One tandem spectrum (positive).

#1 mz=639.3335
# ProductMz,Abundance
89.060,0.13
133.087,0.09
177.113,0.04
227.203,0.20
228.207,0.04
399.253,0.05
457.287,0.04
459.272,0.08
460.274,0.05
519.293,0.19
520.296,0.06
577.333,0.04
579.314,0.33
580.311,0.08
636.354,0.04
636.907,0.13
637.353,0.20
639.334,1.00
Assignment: Best ion formula, uncertain: C31H52NaO12+. This scan alone may not settle the call. Elutes at 6.4 min.
Fragment ions: 639.334 precursor; 579.314 C29H48NaO10+ (loss of C2H4O2); 577.333 C30H50NaO9+ (loss of CH2O3); 459.272 C25H40NaO6+ (loss of C6H12O6); 177.113 C8H17O4+; 89.060 C4H9O2+

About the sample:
Source: Homo sapiens
Instrument: maXis
Study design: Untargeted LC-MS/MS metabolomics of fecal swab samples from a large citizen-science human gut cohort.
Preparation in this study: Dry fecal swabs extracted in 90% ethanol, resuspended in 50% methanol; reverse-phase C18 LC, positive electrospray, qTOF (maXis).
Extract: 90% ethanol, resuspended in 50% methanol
Clinical group: unhealthy (not otherwise specified)
Material: feces
Project: AmericanGut3K dataset
Keywords: Fecal
Accession: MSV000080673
